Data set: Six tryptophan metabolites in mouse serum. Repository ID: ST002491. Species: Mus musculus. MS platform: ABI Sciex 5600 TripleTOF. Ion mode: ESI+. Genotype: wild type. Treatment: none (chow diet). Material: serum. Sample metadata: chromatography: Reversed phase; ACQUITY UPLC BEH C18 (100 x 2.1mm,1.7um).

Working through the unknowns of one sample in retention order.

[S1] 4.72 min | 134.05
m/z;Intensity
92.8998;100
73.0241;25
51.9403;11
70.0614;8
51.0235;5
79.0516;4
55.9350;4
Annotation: Reads as inorganic or metal-containing ion. (p = 0.80)

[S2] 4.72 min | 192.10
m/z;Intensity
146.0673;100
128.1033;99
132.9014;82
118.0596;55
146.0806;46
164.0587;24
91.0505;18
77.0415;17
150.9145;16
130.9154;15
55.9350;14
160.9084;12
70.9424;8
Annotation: Reads as inorganic or metal-containing ion. This scan alone may not settle the call. (p = 0.78)

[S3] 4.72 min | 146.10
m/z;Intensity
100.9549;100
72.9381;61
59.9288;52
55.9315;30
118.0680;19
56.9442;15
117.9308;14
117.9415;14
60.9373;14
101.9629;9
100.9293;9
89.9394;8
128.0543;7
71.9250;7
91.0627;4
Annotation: Reads as inorganic or metal-containing ion. (p = 0.80)

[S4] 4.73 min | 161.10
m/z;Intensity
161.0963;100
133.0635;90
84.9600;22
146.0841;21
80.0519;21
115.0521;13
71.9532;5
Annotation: Reads as inorganic or metal-containing ion. This scan alone may not settle the call. (p = 0.78)

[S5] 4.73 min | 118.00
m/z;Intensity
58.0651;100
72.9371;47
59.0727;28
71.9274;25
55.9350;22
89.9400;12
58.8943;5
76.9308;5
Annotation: Reads as inorganic or metal-containing ion. (p = 0.80)

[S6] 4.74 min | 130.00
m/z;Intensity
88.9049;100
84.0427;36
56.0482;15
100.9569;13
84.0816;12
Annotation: Reads as inorganic or metal-containing ion. This scan alone may not settle the call. (p = 0.78)

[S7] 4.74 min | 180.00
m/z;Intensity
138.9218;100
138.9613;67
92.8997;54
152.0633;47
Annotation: Reads as inorganic or metal-containing ion. This scan alone may not settle the call. (p = 0.78)

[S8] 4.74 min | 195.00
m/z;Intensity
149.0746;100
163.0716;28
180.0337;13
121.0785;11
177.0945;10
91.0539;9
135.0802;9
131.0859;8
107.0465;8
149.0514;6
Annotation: Unknown.
